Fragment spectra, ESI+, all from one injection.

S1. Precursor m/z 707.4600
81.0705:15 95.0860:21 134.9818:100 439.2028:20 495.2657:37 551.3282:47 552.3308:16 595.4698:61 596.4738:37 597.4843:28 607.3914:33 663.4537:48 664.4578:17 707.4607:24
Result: C38H69NaO8P+; most likely C38H69O8P as [M+Na]+. No structure assigned. (p = 0.74). Eluted at 382 s.
Candidates for C38H69O8P [M+Na]+, with the chance of each: CCC=CCC=CCC=CCCCCCCCC(=O)OC(COC(=O)CCCCCCCCCCCCCCC)COP(=O)(O)OC 17%; CCCC=CCC=CCCCCCCCC(=O)OC(COC(=O)CCCCCCCC=CCCCCCCCC)COP(=O)(O)OC 6%; CCC=CCC=CCC=CCCCCCCCCCC(=O)OC(COC(=O)CCCCCCCCCCCCC)COP(=O)(O)OC 6%; CCCCC=CCC=CCCCCCCCC(=O)OC(COC(=O)CCCCCCCC=CCCCCCCC)COP(=O)(O)OC 3%; something else 68%
Peaks: 707.4607 = C38H69NaO8P+ precursor; 597.4843 = C37H66NaO4+; 134.9818 = CH5NaO4P+; 95.0860 = C7H11+; 81.0705 = C6H9+

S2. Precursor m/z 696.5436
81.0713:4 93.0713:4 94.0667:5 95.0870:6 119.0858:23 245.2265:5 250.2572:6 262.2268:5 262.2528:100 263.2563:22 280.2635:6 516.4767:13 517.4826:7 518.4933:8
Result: Tentatively the lipid HexCer 34:3;O2 (C40H73NO8, [M+H]+). (p = 0.54). Eluted at 383 s.
Peaks: 518.4933 = C34H64NO2+; 516.4767 = C34H62NO2+; 280.2635 = C18H34NO+; 262.2528 = C18H32N+; 245.2265 = C18H29+; 119.0858 = C9H11+

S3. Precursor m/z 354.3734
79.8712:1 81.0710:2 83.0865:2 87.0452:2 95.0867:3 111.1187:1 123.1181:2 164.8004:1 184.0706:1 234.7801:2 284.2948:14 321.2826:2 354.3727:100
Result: Best ion formula, uncertain: C23H48NO+. (p = 0.90). Eluted at 383 s.
Peaks: 354.3727 = C23H48NO+ precursor; 284.2948 = C18H38NO+ loss of C5H10; 95.0867 = C7H11+; 83.0865 = C6H11+; 81.0710 = C6H9+

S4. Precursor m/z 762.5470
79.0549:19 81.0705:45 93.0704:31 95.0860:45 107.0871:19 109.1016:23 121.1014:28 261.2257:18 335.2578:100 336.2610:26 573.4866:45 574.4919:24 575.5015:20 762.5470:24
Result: Low-mass fragments fit 121.1014 C9H13+, 109.1016 C8H13+, 95.0860 C7H11+, 93.0704 C7H9+, 81.0705 C6H9+, 79.0549 C6H7+. Eluted at 383 s.

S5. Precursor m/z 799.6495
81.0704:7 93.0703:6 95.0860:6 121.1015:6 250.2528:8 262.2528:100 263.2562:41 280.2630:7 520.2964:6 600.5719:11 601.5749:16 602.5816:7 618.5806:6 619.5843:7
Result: Tentatively the lipid HexCer 40:2;O3 (C46H87NO9, [M+H]+). What was isolated is the M+1 isotope of that ion. (p = 0.70). Eluted at 384 s.

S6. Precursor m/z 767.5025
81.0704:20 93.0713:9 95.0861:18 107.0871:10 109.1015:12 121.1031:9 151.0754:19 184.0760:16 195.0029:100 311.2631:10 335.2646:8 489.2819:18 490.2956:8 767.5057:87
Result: Low-mass fragments fit 109.1015 C8H13+, 95.0861 C7H11+, 81.0704 C6H9+. Eluted at 384 s.

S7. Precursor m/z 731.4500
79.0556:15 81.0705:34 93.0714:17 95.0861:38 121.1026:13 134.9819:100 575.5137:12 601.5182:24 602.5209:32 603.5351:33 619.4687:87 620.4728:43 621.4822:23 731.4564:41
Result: Low-mass fragments fit 95.0861 C7H11+, 81.0705 C6H9+. Eluted at 384 s.

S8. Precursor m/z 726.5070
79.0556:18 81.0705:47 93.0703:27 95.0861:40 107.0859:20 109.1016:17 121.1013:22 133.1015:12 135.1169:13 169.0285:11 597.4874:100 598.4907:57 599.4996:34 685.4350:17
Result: Composition C40H73NO8P+; not identified further. Class: Glycerophospholipids. (p = 0.98). Eluted at 386 s.
Peaks: 135.1169 = C10H15+; 133.1015 = C10H13+; 121.1013 = C9H13+; 109.1016 = C8H13+; 107.0859 = C8H11+; 95.0861 = C7H11+; 93.0703 = C7H9+; 81.0705 = C6H9+

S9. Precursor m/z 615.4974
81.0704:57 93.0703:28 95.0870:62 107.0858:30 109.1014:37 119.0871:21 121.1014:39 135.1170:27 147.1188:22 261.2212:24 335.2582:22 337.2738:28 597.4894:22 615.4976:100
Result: Best ion formula, uncertain: C39H67O5+. Class: Glycerolipids. (p = 0.85). Eluted at 390 s.
Peaks: 615.4976 = C39H67O5+ precursor; 597.4894 = C39H65O4+ loss of H2O; 337.2738 = C21H37O3+; 335.2582 = C21H35O3+; 261.2212 = C18H29O+; 135.1170 = C10H15+; 121.1014 = C9H13+; 109.1014 = C8H13+; 107.0858 = C8H11+; 93.0703 = C7H9+; 81.0704 = C6H9+

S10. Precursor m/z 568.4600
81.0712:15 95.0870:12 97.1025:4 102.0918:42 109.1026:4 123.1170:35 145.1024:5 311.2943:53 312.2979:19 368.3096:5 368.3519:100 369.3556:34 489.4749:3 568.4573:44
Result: C33H62NO6+; most likely C33H61NO6 as [M+H]+. No structure assigned. A better scan would help confirm this. (p = 0.72). Eluted at 391 s.
Candidates for C33H61NO6 [M+H]+, with the chance of each: CCCCCCCCCCCCCCCCCC(=O)OCCN1C(C)(C)CC(OC(=O)CCC(=O)O)CC1(C)C (in silico) 16%; something else 84%
Peaks: 568.4573 = C33H62NO6+ precursor; 368.3519 = C23H46NO2+; 311.2943 = C20H39O2+; 145.1024 = C11H13+; 123.1170 = C9H15+; 102.0918 = C5H12NO+

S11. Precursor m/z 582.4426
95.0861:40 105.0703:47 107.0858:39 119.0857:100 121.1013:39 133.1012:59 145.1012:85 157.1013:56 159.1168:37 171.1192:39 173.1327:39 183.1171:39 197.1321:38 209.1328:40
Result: Formula candidates: C39H56N3O+ (95% of fragment height). Low-mass fragments fit 173.1327 C13H17+, 159.1168 C12H15+, 157.1013 C12H13+, 145.1012 C11H13+, 133.1012 C10H13+, 121.1013 C9H13+, 119.0857 C9H11+, 107.0858 C8H11+, 105.0703 C8H9+, 95.0861 C7H11+. Eluted at 392 s.

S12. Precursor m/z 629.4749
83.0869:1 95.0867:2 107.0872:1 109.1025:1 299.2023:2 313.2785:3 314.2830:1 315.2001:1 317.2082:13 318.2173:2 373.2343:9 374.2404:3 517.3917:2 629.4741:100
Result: Best ion formula, uncertain: C37H66NaO6+. Eluted at 393 s.
Peaks: 629.4741 = C37H66NaO6+ precursor; 517.3917 = C32H53O5+; 373.2343 = C21H34NaO4+; 317.2082 = C18H30NaO3+; 299.2023 = C20H27O2+; 95.0867 = C7H11+

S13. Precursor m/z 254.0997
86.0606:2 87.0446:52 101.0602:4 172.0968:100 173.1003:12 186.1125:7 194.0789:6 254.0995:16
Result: [M+Na]+ of C10H17NO5; best candidate, uncertain: 2-[acetyl(2-acetyloxyethyl)amino]ethyl acetate, CC(=O)OCCN(CCOC(C)=O)C(C)=O. Class: Carboxylic acids and derivatives. (p = 0.65). Eluted at 394 s.
Candidates for C10H17NO5 [M+Na]+, with the chance of each: 2-[acetyl(2-acetyloxyethyl)amino]ethyl acetate, CC(=O)OCCN(CCOC(C)=O)C(C)=O 65%; something else 35%
Peaks: 254.0995 = C10H17NNaO5+ precursor; 194.0789 = C8H13NNaO3+ loss of C2H4O2; 186.1125 = C9H16NO3+ loss of CHNaO2; 172.0968 = C8H14NO3+ loss of C2H3NaO2; 101.0602 = C5H9O2+; 87.0446 = C4H7O2+

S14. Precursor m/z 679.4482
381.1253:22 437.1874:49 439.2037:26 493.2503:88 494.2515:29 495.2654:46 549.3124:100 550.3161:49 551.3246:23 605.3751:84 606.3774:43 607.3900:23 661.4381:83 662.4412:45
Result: Best ion formula, uncertain: C42H64O5P+. A better scan would help confirm this. (p = 0.65). Eluted at 394 s.
Peaks: 661.4381 = C42H62O4P+ loss of H2O; 607.3900 = C38H56O4P+ loss of C4H8O; 605.3751 = C38H54O4P+ loss of C4H10O; 549.3124 = C34H46O4P+; 495.2654 = C30H40O4P+; 493.2503 = C30H38O4P+; 439.2037 = C26H32O4P+; 437.1874 = C26H30O4P+; 381.1253 = C22H22O4P+

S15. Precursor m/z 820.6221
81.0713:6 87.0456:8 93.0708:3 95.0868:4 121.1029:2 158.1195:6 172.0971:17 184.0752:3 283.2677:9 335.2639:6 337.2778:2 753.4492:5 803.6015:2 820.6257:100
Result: Best ion formula, uncertain: C48H87NO7P+. Eluted at 396 s.

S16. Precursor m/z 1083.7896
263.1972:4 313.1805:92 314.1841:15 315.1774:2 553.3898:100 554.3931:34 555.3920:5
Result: Best ion formula, uncertain: C60H116NaO10S2+. Another ion of the same compound would help confirm this. Some main peaks are unassigned, so the spectrum may be mixed. Eluted at 399 s.

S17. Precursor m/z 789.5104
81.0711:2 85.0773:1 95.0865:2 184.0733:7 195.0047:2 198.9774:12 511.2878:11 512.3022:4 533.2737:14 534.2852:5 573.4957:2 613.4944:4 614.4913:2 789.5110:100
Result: Low-mass fragments fit 95.0865 C7H11+. Eluted at 400 s.

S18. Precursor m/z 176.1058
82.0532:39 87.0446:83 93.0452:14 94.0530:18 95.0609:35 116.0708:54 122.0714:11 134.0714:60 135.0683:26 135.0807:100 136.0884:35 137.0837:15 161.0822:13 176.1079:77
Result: Best ion formula, uncertain: C11H14NO+. Eluted at 402 s.

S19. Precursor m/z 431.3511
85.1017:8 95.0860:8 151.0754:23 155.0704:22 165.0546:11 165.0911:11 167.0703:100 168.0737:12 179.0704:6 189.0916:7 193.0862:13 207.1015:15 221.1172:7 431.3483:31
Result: Best ion formula, uncertain: C28H47O3+. A better scan would help confirm this. (p = 0.74). Eluted at 402 s.
Peaks: 431.3483 = C28H47O3+ precursor; 221.1172 = C13H17O3+; 207.1015 = C12H15O3+; 193.0862 = C11H13O3+; 189.0916 = C12H13O2+; 179.0704 = C10H11O3+; 167.0703 = C9H11O3+; 165.0911 = C10H13O2+; 165.0546 = C9H9O3+; 155.0704 = C8H11O3+; 151.0754 = C9H11O2+; 95.0860 = C7H11+; 85.1017 = C6H13+

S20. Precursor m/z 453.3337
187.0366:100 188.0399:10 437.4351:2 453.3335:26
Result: C28H46NaO3+; most likely C28H46O3 as [M+Na]+. No structure assigned. Another ion of the same compound would help confirm this. (p = 0.71). Eluted at 402 s.
Peaks: 453.3335 = C28H46NaO3+ precursor; 187.0366 = C9H8NaO3+

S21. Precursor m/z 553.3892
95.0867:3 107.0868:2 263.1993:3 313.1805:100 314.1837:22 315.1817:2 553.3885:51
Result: C30H58NaO5S+; most likely C30H58O5S as [M+Na]+. No structure assigned. (p = 0.71). Eluted at 405 s.
Candidates for C30H58O5S [M+Na]+, with the chance of each: Didodecyl 3,3'-sulphinylbispropionate, CCCCCCCCCCCCOC(=O)CC[S+]([O-])CCC(=O)OCCCCCCCCCCCC 37%; something else 63%
Peaks: 553.3885 = C30H58NaO5S+ precursor; 313.1805 = C15H30NaO3S+

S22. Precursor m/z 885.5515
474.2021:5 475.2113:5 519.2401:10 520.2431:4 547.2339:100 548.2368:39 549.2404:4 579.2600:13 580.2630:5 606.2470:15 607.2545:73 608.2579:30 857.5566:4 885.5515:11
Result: C55H73N4O6+; most likely C55H72N4O6 as [M+H]+. No structure assigned. Class: Tetrapyrroles and derivatives. (p = 0.89). Eluted at 411 s.
Candidates for C55H72N4O6 [M+H]+, with the chance of each: C=CC1=C(C)C2=NC1=CC1=NC(=C(CC)C1=CO)C=c1[nH]c3c(c1C)C(=O)C(C(=O)OC)C=3C1=NC(=C2)C(C)C1CCC(=O)OCC=C(C)CCCC(C)CCCC(C)CCCC(C)C 30%; C=CC1=C(C)C2=NC1=CC1=NC(=CC3=NC4=C(C5=NC(=C2)C(C)C5CCC(=O)OCC=C(C)CCCC(C)CCCC(C)CCCC(C)C)C(O)(C(=O)OC)C(=O)C4=C3C)C(CC)=C1C 7%; C=CC1=C2C=C3N=C(C=c4[nH]c5c(c4C)C(=O)C(C(=O)OC)C=5C4=NC(=CC(=N2)C1=CO)C(C)C4CCC(=O)OCC=C(C)CCCC(C)CCCC(C)CCCC(C)C)C(CC)=C3C 4%; something else 59%
Peaks: 885.5515 = C55H73N4O6+ precursor; 857.5566 = C54H73N4O5+ loss of CO; 607.2545 = C35H35N4O6+; 606.2470 = C35H34N4O6+•; 579.2600 = C34H35N4O5+; 547.2339 = C33H31N4O4+; 519.2401 = C32H31N4O3+; 475.2113 = C29H31O6+; 474.2021 = C27H28N3O5+

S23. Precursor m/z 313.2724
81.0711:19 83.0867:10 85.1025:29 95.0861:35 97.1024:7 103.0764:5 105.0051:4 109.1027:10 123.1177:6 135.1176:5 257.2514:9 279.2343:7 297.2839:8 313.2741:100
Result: Composition C19H37O3+; not identified further. A better scan would help confirm this. Eluted at 411 s.

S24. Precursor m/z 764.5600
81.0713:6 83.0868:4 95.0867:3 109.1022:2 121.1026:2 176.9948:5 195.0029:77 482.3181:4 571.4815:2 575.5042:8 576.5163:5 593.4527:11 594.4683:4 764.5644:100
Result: Best ion formula, uncertain: C42H79NNaO9+. Another ion of the same compound would help confirm this. Eluted at 413 s.

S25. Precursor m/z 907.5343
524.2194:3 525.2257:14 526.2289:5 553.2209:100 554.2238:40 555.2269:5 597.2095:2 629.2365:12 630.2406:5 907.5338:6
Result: Best ion formula, uncertain: C55H72N4NaO6+. (p = 0.51). Eluted at 416 s.
Candidates for C55H72N4O6 [M+Na]+, with the chance of each: Pheophytin-b, C=Cc1c(C)c2cc3nc(c4c5[nH]c(cc6nc(cc1[nH]2)C(C=O)=C6CC)c(C)c5C(=O)C4C(=O)OC)C(CCC(=O)OCC=C(C)CCCC(C)CCCC(C)CCCC(C)C)C3C 13%; something else 87%
Peaks: 907.5338 = C55H72N4NaO6+ precursor; 629.2365 = C35H34N4NaO6+; 553.2209 = C33H30N4NaO3+

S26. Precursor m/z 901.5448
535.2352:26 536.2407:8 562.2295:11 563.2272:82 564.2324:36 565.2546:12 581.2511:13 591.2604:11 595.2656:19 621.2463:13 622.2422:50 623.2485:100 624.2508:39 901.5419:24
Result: Best ion formula, uncertain: C55H73N4O7+. (p = 0.51). Eluted at 416 s.
Candidates for C55H72N4O7 [M+H]+, with the chance of each: C=CC1=C(C)C2=NC1=CC1=NC(=C(CC)C1=CO)C=c1[nH]c3c(c1C)C(=O)C(O)(C(=O)OC)C=3C1=NC(=C2)C(C)C1CCC(=O)OCC=C(C)CCCC(C)CCCC(C)CCCC(C)C 27%; something else 73%
Peaks: 901.5419 = C55H73N4O7+ precursor; 623.2485 = C35H35N4O7+; 622.2422 = C35H34N4O7+•; 621.2463 = C36H35N3O7+•; 591.2604 = C35H35N4O5+; 581.2511 = C34H35N3O6+•; 535.2352 = C32H31N4O4+

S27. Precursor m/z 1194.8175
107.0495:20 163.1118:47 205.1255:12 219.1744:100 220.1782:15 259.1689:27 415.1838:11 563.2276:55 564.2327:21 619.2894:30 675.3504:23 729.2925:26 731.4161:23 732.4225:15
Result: [M+NH4]+ of C73H108O12, probably Antioxidant 1010, CC(C)(C)c1cc(CCC(=O)OCC(COC(=O)CCc2cc(C(C)(C)C)c(O)c(C(C)(C)C)c2)(COC(=O)CCc2cc(C(C)(C)C)c(O)c(C(C)(C)C)c2)COC(=O)CCc2cc(C(C)(C)C)c(O)c(C(C)(C)C)c2)cc(C(C)(C)C)c1O. (p = 0.82). Eluted at 416 s.
Candidates for C73H108O12 [M+NH4]+, with the chance of each: Antioxidant 1010, CC(C)(C)c1cc(CCC(=O)OCC(COC(=O)CCc2cc(C(C)(C)C)c(O)c(C(C)(C)C)c2)(COC(=O)CCc2cc(C(C)(C)C)c(O)c(C(C)(C)C)c2)COC(=O)CCc2cc(C(C)(C)C)c(O)c(C(C)(C)C)c2)cc(C(C)(C)C)c1O 82%; something else 18%
Peaks: 732.4225 = C44H60O9+•; 731.4161 = C44H59O9+; 729.2925 = C41H45O12+; 415.1838 = C16H31O12+; 259.1689 = C17H23O2+; 219.1744 = C15H23O+; 163.1118 = C11H15O+; 107.0495 = C7H7O+ hydroxybenzyl

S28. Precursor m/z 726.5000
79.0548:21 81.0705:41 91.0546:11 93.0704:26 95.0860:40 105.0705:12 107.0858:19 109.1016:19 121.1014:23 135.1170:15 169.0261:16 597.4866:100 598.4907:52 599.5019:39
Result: Best ion formula, uncertain: C38H74NNaO8P+. Another ion of the same compound would help confirm this. (p = 0.59). Eluted at 417 s.
Peaks: 599.5019 = C37H68NaO4+; 135.1170 = C10H15+; 121.1014 = C9H13+; 109.1016 = C8H13+; 107.0858 = C8H11+; 105.0705 = C8H9+; 95.0860 = C7H11+; 93.0704 = C7H9+; 91.0546 = C7H7+; 81.0705 = C6H9+; 79.0548 = C6H7+

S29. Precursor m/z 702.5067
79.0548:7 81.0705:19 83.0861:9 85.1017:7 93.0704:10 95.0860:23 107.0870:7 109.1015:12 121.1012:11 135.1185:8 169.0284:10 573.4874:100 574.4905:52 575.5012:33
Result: Best ion formula, uncertain: C38H73NO8P+. (p = 0.68). Eluted at 419 s.
Candidates for C38H69O8P [M+NH4]+, with the chance of each: CCC=CCC=CCC=CCCCCCCCC(=O)OC(COC(=O)CCCCCCCCCCCCCCC)COP(=O)(O)OC 13%; something else 87%
Peaks: 573.4874 = C37H65O4+; 121.1012 = C9H13+; 109.1015 = C8H13+; 95.0860 = C7H11+; 93.0704 = C7H9+; 85.1017 = C6H13+; 83.0861 = C6H11+; 81.0705 = C6H9+; 79.0548 = C6H7+

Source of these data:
Organism: Zea mays
Instrument: Q-Exactive
This injection: method: Q-Exactive LC-MS/MS; health: healthy
Title: 3D-Maize I
Accession: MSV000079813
